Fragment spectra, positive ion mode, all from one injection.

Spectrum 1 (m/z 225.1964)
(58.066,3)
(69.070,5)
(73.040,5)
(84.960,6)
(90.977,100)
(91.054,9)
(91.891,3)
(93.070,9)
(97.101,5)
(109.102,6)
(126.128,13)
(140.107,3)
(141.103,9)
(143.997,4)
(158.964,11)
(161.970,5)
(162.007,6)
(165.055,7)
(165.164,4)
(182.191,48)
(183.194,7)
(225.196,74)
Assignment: Tentative composition C13H25N2O+. This spectrum alone may not be enough to confirm it. It comes off at 4.5 min.

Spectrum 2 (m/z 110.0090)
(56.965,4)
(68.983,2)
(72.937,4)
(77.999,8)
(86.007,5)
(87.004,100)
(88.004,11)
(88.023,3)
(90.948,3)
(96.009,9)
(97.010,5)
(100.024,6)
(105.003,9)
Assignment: Likely magnesium adduct ion: MgC3H4NO2+. (p = 0.94). It comes off at 4.6 min.

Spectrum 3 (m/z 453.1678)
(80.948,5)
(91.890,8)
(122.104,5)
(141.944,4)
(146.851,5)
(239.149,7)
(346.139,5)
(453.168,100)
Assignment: Tentative composition C24H30KO6+. It comes off at 4.8 min.

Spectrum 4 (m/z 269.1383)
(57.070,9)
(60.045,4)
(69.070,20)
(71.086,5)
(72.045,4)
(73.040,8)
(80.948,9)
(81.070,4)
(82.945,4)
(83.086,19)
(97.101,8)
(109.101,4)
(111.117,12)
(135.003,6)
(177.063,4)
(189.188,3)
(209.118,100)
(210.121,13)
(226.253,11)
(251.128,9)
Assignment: Tentative composition C14H21O5+. (p = 0.59). It comes off at 4.5 min.
Ranked candidates for C14H20O5 [M+H]+: CCCCCc1oc(CCC(=O)O)c(C(=O)O)c1C, p=0.29; none of these, p=0.71
Peaks: 251.128 C14H19O4+ (loss of H2O); 209.118 C12H17O3+ (loss of C2H4O2); 111.117 C8H15+ (loss of C6H6O5); 109.101 C8H13+ (loss of C6H8O5); 97.101 C7H13+ (loss of C7H8O5); 83.086 C6H11+ (loss of C8H10O5); 81.070 C6H9+ (loss of C8H12O5); 71.086 C5H11+ (loss of C9H10O5); 69.070 C5H9+; 57.070 C4H9+

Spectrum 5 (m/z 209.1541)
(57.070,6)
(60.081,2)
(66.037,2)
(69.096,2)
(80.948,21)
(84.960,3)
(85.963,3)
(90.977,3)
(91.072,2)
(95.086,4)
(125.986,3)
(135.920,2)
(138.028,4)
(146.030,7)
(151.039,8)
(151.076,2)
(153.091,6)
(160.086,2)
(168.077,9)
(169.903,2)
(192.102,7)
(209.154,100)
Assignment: Composition C13H21O2+; not identified further. This scan alone may not settle the call. It comes off at 4.7 min.

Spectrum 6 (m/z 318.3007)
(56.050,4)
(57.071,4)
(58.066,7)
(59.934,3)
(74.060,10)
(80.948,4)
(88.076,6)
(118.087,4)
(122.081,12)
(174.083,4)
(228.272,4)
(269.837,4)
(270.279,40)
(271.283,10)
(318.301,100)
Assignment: Tentatively N,N-bis(2-hydroxyethyl)tetradecan-1-amine oxide, CCCCCCCCCCCCCC[N+]([O-])(CCO)CCO or a related isomer (C18H39NO3, [M+H]+). Likely class: Organonitrogen compounds. (p = 0.68). It comes off at 4.7 min.
Ranked candidates for C18H39NO3 [M+H]+: N,N-bis(2-hydroxyethyl)tetradecan-1-amine oxide, CCCCCCCCCCCCCC[N+]([O-])(CCO)CCO, p=0.68; none of these, p=0.32
Peaks: 318.301 C18H40NO3+ precursor; 270.279 C17H36NO+ (loss of CH4O2); 122.081 C4H12NO3+ (loss of C14H28); 118.087 C5H12NO2+; 88.076 C4H10NO+; 74.060 C3H8NO+; 58.066 C3H8N+; 57.071 C4H9+; 56.050 C3H6N+

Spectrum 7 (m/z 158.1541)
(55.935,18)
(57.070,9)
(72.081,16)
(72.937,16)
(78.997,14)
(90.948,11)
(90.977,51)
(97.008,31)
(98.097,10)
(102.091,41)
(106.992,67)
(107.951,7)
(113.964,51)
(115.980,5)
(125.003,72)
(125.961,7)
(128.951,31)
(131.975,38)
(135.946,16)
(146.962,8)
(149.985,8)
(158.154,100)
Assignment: Tentative composition C9H20NO+. Some main peaks are unassigned, so the spectrum may be mixed. It comes off at 4.6 min.

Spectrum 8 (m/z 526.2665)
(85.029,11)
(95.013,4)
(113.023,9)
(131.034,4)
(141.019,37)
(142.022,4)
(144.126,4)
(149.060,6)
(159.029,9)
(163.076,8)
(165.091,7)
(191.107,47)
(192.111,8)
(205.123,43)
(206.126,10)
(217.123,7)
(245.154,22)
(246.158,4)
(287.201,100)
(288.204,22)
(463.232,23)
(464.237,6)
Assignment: Ion C26H40NO10+, likely [M+NH4]+ of C26H36O10; structure open. (p = 0.88). It comes off at 4.5 min.
Peaks: 463.232 C25H35O8+ (loss of CH5NO2); 287.201 C19H27O2+; 245.154 C16H21O2+; 217.123 C14H17O2+; 205.123 C13H17O2+; 191.107 C12H15O2+; 165.091 C10H13O2+; 163.076 C10H11O2+; 159.029 C6H7O5+; 149.060 C9H9O2+; 141.019 C6H5O4+; 131.034 C5H7O4+; 113.023 C5H5O3+; 85.029 C4H5O2+

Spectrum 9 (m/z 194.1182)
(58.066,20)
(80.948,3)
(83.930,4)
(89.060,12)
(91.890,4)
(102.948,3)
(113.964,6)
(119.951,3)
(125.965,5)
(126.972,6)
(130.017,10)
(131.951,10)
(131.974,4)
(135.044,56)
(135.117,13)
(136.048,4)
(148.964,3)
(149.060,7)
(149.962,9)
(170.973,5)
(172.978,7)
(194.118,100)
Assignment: Tentative composition C11H16NO2+. (p = 0.66). It comes off at 4.5 min.
Ranked candidates for C11H16NO2 [M]+: (3-carboxyphenyl)methyl-trimethylazanium, C[N+](C)(C)Cc1cccc(C(=O)O)c1, p=0.47; (4-carboxyphenyl)methyl-trimethylazanium, C[N+](C)(C)Cc1ccc(C(=O)O)cc1, p=0.05; none of these, p=0.48
Peaks: 194.118 C11H16NO2+ precursor; 149.060 C9H9O2+ (loss of C2H7N); 135.117 C10H15+ (loss of CHNO2); 135.044 C8H7O2+ (loss of C3H9N); 58.066 C3H8N+ (loss of C8H8O2)

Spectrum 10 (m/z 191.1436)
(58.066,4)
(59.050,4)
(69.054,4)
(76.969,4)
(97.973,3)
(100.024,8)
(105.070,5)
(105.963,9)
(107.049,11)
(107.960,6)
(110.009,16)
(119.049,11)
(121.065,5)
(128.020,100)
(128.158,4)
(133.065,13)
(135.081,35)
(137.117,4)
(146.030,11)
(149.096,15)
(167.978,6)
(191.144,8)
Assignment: Composition C13H19O+; not identified further. This scan alone may not settle the call. Some main peaks are unassigned, so the spectrum may be mixed. It comes off at 4.7 min.

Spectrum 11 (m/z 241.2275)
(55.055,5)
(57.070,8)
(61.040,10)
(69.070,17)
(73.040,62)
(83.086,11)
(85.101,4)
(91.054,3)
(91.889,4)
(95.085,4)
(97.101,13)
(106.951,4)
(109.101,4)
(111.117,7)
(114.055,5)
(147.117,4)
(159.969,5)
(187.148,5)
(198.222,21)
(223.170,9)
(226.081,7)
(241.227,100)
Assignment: Ion C14H29N2O+, likely [M+H]+ of C14H28N2O; structure open. (p = 0.75). It comes off at 4.4 min.
Peaks: 241.227 C14H29N2O+ precursor; 198.222 C13H28N+ (loss of HNCO); 111.117 C8H15+ (loss of C6H14N2O); 109.101 C8H13+ (loss of C6H16N2O); 97.101 C7H13+ (loss of C7H16N2O); 95.085 C7H11+ (loss of C7H18N2O); 91.054 C7H7+ (loss of C7H22N2O); 85.101 C6H13+ (loss of C8H16N2O); 83.086 C6H11+ (loss of C8H18N2O); 73.040 C2H5N2O+ (loss of C12H24); 69.070 C5H9+ (loss of C9H20N2O); 57.070 C4H9+ (loss of C10H20N2O); 55.055 C4H7+ (loss of C10H22N2O)

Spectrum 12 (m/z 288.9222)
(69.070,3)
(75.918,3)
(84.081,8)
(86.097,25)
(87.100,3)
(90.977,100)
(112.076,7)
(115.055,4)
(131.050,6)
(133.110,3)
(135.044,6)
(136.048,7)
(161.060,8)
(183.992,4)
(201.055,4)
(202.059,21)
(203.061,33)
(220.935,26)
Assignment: Likely inorganic or metal-containing ion. This scan alone may not settle the call. (p = 0.78). It comes off at 4.6 min.

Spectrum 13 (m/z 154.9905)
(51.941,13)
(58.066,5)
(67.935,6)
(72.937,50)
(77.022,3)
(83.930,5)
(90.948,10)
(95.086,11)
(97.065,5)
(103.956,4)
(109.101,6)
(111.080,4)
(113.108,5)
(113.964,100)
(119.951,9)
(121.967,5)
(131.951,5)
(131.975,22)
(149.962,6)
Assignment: Likely inorganic or metal-containing ion. (p = 0.80). It comes off at 4.6 min.

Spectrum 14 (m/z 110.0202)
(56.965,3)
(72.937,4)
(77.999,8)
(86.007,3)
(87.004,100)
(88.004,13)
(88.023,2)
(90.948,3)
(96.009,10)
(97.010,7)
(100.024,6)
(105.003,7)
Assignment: Likely magnesium adduct ion: MgC2H4N3O+. This scan alone may not settle the call. (p = 0.89). It comes off at 4.7 min.

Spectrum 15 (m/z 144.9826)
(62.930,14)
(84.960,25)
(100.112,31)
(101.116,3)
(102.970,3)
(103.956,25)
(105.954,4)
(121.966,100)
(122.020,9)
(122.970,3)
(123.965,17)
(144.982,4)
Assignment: Likely inorganic or metal-containing ion. (p = 0.80). It comes off at 4.6 min.

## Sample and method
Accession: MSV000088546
